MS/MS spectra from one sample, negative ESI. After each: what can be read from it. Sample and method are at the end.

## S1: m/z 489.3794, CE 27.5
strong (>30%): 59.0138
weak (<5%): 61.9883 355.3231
Tentative composition C27H53O7-. (p = 0.81).
Peaks:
  59.0138 C2H3O2-

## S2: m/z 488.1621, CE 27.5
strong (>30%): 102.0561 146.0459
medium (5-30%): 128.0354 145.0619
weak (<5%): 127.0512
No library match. Formula candidates: C30H22N3O4- (score 0.58, explains 96%). If right, neutral C30H23N3O4, [M-H]-. Under C30H22N3O4-: fragments: 146.0459 C5H8NO4-, 145.0619 C5H9N2O3-, 128.0354 C5H6NO3-, 102.0561 C4H8NO2-.

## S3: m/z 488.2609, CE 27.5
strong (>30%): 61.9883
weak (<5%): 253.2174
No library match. Formula candidates: C24H43NO5PS- (score 0.10, explains 100%).

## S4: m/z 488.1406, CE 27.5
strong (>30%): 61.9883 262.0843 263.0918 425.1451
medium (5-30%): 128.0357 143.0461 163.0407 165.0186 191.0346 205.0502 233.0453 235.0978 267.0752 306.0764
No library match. Formula: undetermined. Small ions: 143.0461 C5H7N2O3-, 128.0357 C5H6NO3-.

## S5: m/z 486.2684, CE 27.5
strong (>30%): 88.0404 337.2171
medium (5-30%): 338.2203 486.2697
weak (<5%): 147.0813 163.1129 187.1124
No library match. Formula candidates: C28H40NO4S- (score 0.50, explains 92%). If right, neutral C28H41NO4S, [M-H]-. Under C28H40NO4S-: assigned ions: 337.2171 C23H29O2-, 88.0404 C3H6NO2-.

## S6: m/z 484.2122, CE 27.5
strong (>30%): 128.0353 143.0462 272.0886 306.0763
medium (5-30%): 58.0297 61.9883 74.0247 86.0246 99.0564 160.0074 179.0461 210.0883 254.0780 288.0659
Likely formula C22H35N3O7S ([M-H]-, ion C22H34N3O7S-). (p = 0.75).
Peaks:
  58.0297 C2H4NO-
  74.0247 C2H4NO2-
  86.0246 C3H4NO2-
  99.0564 C4H7N2O-
  128.0353 C5H6NO3-
  143.0462 C5H7N2O3-
  160.0074 C5H6NO3S-
  179.0461 C8H7N2O3-
  210.0883 C9H12N3O3-
  254.0780 C10H12N3O5-
  272.0886 C10H14N3O6-
  288.0659 C10H14N3O5S- (C12H20O2 lost)
  306.0763 C10H16N3O6S- (C12H18O lost)

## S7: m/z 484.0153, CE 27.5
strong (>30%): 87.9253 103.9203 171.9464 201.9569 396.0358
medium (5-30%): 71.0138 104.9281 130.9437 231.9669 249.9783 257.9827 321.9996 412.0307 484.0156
Reads as inorganic or metal-containing ion. (p = 0.80).

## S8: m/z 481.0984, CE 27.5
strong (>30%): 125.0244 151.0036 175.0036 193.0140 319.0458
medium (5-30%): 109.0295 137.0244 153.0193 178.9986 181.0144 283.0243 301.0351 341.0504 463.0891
Tentatively O=C1c2c(O)cc(OC3OC(CO)C(O)C(O)C3O)cc2OC(c2cc(O)c(O)c(O)c2)C1O or a related isomer (C21H22O13, [M-H]-). Likely class: Flavonoids. (p = 0.51).
Peaks:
  109.0295 C6H5O2-
  125.0244 C6H5O3-
  137.0244 C7H5O3-
  153.0193 C7H5O4-
  181.0144 C8H5O5-
  193.0140 C9H5O5-
  301.0351 C15H9O7- (C6H12O6 lost)
  319.0458 C15H11O8- (C6H10O5 lost)
  463.0891 C21H19O12- (H2O lost)
Chance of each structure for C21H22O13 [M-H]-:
  O=C1c2c(O)cc(OC3OC(CO)C(O)C(O)C3O)cc2OC(c2cc(O)c(O)c(O)c2)C1O 0.26
  none of these 0.74

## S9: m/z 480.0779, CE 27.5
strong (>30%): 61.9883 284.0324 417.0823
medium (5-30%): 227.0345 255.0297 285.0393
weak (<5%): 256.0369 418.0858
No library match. Formula: undetermined.

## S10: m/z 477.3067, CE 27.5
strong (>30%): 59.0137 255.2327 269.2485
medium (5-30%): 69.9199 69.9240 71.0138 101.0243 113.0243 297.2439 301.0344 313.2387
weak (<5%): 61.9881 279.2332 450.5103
Tentative composition C24H45O9-. (p = 0.82).
Peaks:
  59.0137 C2H3O2-
  71.0138 C3H3O2-
  101.0243 C4H5O3-
  113.0243 C5H5O3-
  255.2327 C16H31O2-
  269.2485 C17H33O2-
  279.2332 C18H31O2- (C6H14O7 lost)
  297.2439 C18H33O3- (C6H12O6 lost)
  313.2387 C18H33O4- (C6H12O5 lost)

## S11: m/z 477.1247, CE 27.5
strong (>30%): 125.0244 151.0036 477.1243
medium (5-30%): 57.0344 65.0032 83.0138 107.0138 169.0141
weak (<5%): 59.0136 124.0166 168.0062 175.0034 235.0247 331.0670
Tentatively CC1OC(OC2C(Oc3cc(O)c(C(=O)O)c(O)c3)OC(CO)C(O)C2O)C(O)C(O)C1O or a related isomer (C19H26O14, [M-H]-). (p = 0.51).
Peaks:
  57.0344 C3H5O-
  65.0032 C4HO-
  83.0138 C4H3O2-
  125.0244 C6H5O3-
  169.0141 C7H5O5-
  331.0670 C13H15O10- (C6H10O4 lost)
  477.1243 C19H25O14- precursor
Chance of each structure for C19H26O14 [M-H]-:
  CC1OC(OC2C(Oc3cc(O)c(C(=O)O)c(O)c3)OC(CO)C(O)C2O)C(O)C(O)C1O 0.34
  none of these 0.66

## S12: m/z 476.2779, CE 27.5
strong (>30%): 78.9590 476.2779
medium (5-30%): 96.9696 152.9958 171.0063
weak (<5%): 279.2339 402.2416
Likely GP-NAE 18:2, CCCCCC=CCC=CCCCCCCCC(=O)NCCOP(=O)(O)OCC(O)CO or a close isomer (C23H44NO7P, [M-H]-). Likely class: Glycerophospholipids. (p = 0.78).
Peaks:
  78.9590 O3P-
  96.9696 H2O4P-
  152.9958 C3H6O5P-
  171.0063 C3H8O6P-
  476.2779 C23H43NO7P- precursor
Chance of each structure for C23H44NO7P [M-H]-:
  GP-NAE 18:2, CCCCCC=CCC=CCCCCCCCC(=O)NCCOP(=O)(O)OCC(O)CO 0.78
  none of these 0.22

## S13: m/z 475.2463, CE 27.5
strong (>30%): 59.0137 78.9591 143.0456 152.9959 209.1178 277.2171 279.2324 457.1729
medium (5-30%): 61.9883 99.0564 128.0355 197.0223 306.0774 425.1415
Tentative composition C23H40O8P-. (p = 0.79).
Peaks:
  59.0137 C2H3O2-
  78.9591 O3P-
  152.9959 C3H6O5P-
  197.0223 C5H10O6P-
  209.1178 C12H17O3-
  277.2171 C18H29O2- (C5H11O6P lost)
  279.2324 C18H31O2- (C5H9O6P lost)

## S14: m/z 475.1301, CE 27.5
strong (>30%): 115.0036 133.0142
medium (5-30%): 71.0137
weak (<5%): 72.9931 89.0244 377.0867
Tentative composition C16H27O16-. (p = 0.51).
Peaks:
  71.0137 C3H3O2-
  72.9931 C2HO3-
  115.0036 C4H3O4-
  133.0142 C4H5O5-

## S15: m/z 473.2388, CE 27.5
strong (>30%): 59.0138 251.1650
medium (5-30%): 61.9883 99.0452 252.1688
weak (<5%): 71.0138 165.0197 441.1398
Tentative composition C23H37O10-. (p = 0.83).
Peaks:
  59.0138 C2H3O2-
  99.0452 C5H7O2-
  251.1650 C15H23O3-

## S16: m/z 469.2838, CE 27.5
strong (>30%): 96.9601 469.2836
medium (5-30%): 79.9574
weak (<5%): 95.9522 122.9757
Tentatively CCCCCCCCCCCCCCOCCOCCOCCOCCOS(=O)(=O)O or a related isomer (C22H46O8S, [M-H]-). Likely class: Organic sulfuric acids and derivatives. (p = 0.51).
Peaks:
  96.9601 HO4S-
  122.9757 C2H3O4S-
  469.2836 C22H45O8S- precursor
Chance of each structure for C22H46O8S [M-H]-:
  CCCCCCCCCCCCCCOCCOCCOCCOCCOS(=O)(=O)O 0.51
  none of these 0.49

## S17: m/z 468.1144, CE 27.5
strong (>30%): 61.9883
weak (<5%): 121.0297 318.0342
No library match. Formula candidates: C20H22NO12- (score 0.85, explains 91%).

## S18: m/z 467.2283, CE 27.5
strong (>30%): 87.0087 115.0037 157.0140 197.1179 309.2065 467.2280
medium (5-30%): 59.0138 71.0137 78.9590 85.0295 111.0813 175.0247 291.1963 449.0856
Tentative composition C24H35O9-. (p = 0.81).
Peaks:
  59.0138 C2H3O2-
  71.0137 C3H3O2-
  85.0295 C4H5O2-
  87.0087 C3H3O3-
  111.0813 C7H11O-
  115.0037 C4H3O4-
  157.0140 C6H5O5-
  175.0247 C6H7O6-
  197.1179 C11H17O3-
  291.1963 C18H27O3- (C6H8O6 lost)
  309.2065 C18H29O4- (C6H6O5 lost)
  467.2280 C24H35O9- precursor

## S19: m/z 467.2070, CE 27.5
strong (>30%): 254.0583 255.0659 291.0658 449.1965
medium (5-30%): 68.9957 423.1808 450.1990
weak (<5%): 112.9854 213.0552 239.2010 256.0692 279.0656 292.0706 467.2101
Tentative composition C27H31O7-. (p = 0.79).
Peaks:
  213.0552 C13H9O3-
  254.0583 C15H10O4-•
  255.0659 C15H11O4-
  291.0658 C18H11O4- (C9H20O3 lost)
  423.1808 C25H27O6- (C2H4O lost)
  449.1965 C27H29O6- (H2O lost)
  467.2101 C27H31O7- precursor

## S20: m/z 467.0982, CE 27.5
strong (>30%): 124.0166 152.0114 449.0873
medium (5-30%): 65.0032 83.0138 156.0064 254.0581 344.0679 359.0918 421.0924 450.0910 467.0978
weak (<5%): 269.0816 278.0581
Tentative composition C24H19O10-. (p = 0.79).
Peaks:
  65.0032 C4HO-
  83.0138 C4H3O2-
  124.0166 C6H4O3-•
  152.0114 C7H4O4-•
  156.0064 C6H4O5-•
  269.0816 C16H13O4- (C8H6O6 lost)
  359.0918 C22H15O5- (C2H4O5 lost)
  421.0924 C23H17O8- (CH2O2 lost)
  449.0873 C24H17O9- (H2O lost)
  467.0978 C24H19O10- precursor

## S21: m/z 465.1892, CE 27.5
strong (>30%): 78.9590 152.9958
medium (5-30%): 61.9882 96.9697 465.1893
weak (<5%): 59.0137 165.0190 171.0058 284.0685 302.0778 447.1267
Likely formula C20H35O10P ([M-H]-, ion C20H34O10P-). Likely class: Glycerophospholipids. (p = 0.78).
Peaks:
  59.0137 C2H3O2-
  78.9590 O3P-
  96.9697 H2O4P-
  152.9958 C3H6O5P-
  465.1893 C20H34O10P- precursor

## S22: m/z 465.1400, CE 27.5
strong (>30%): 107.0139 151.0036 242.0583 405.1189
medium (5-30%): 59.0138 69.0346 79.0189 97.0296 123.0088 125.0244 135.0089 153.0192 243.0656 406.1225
Likely trichocarpin, O=C(OCc1ccccc1)c1cc(O)ccc1OC1OC(CO)C(O)C(O)C1O or a close isomer (C20H22O9, [M+CH3COO]-). Likely class: Organooxygen compounds. (p = 0.71).
Peaks:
  59.0138 C2H3O2-
  69.0346 C4H5O-
  79.0189 C5H3O-
  97.0296 C5H5O2-
  125.0244 C6H5O3-
  153.0192 C7H5O4-
  242.0583 C14H10O4-•
  405.1189 C20H21O9- (C2H4O2 lost)
Chance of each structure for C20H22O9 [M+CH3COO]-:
  trichocarpin, O=C(OCc1ccccc1)c1cc(O)ccc1OC1OC(CO)C(O)C(O)C1O 0.71
  none of these 0.29

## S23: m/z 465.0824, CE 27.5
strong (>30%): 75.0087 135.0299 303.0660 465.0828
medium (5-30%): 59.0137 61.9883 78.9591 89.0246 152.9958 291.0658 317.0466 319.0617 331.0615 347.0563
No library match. Formula candidates: C19H18ClN4O8- (score 0.12, explains 100%). Small ions: 89.0246 C3H5O3-, 75.0087 C2H3O3-, 59.0137 C2H3O2-.

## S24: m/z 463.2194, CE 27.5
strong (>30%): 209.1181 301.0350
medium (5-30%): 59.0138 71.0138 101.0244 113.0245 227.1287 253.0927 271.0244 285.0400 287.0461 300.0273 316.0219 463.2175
Likely formula C21H36O11 ([M-H]-, ion C21H35O11-). (p = 0.83).
Peaks:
  59.0138 C2H3O2-
  71.0138 C3H3O2-
  101.0244 C4H5O3-
  113.0245 C5H5O3-
  209.1181 C12H17O3-
  227.1287 C12H19O4-
  253.0927 C9H17O8-
  463.2175 C21H35O11- precursor

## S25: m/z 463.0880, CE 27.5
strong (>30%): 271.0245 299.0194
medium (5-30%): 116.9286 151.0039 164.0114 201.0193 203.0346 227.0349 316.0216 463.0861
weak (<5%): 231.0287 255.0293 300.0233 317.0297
Likely Hyperoside, O=c1c(OC2OC(CO)C(O)C(O)C2O)c(-c2ccc(O)c(O)c2)oc2cc(O)cc(O)c12 or a close isomer (C21H20O12, [M-H]-). Likely class: Flavonoids. (p = 0.76).
Peaks:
  203.0346 C11H7O4-
  227.0349 C13H7O4-
  317.0297 C15H9O8- (C6H10O4 lost)
  463.0861 C21H19O12- precursor

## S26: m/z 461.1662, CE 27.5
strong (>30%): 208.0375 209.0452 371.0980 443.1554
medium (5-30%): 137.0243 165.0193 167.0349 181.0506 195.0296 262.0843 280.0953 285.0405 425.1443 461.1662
Tentative composition C20H29O12-. (p = 0.87).
Peaks:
  137.0243 C7H5O3-
  165.0193 C8H5O4-
  167.0349 C8H7O4-
  181.0506 C9H9O4-
  195.0296 C9H7O5-
  208.0375 C10H8O5-•
  209.0452 C10H9O5-
  262.0843 C14H14O5-•
  280.0953 C14H16O6-•
  371.0980 C16H19O10- (C4H10O2 lost)
  425.1443 C20H25O10- (2 H2O lost)
  443.1554 C20H27O11- (H2O lost)
  461.1662 C20H29O12- precursor

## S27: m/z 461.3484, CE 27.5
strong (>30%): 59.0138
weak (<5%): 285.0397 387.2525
Tentatively the lipid MG 20:0;O (C23H46O5, [M+CH3COO]-). (p = 0.60).
Peaks:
  59.0138 C2H3O2-

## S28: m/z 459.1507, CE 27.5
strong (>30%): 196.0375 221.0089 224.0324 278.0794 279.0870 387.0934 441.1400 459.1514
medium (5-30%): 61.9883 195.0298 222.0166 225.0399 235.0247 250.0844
Tentative composition C20H27O12-. (p = 0.82).
Peaks:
  195.0298 C9H7O5-
  196.0375 C9H8O5-•
  222.0166 C10H6O6-•
  224.0324 C10H8O6-•
  225.0399 C10H9O6-
  235.0247 C11H7O6-
  250.0844 C13H14O5-•
  278.0794 C14H14O6-•
  279.0870 C14H15O6- (C6H12O6 lost)
  387.0934 C16H19O11- (C4H8O lost)
  441.1400 C20H25O11- (H2O lost)
  459.1514 C20H27O12- precursor

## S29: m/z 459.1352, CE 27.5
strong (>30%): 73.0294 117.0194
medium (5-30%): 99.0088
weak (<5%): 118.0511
Tentative composition C16H27O15-. (p = 0.76).
Peaks:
  73.0294 C3H5O2-
  99.0088 C4H3O3-
  117.0194 C4H5O4-

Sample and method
Source given for the study: Pleuropterus multiflorus
Acquired on: Q Exactive
Data set: Reference metabolome of Pleuropterus multiflorus, several tissues, redundant spectra removed
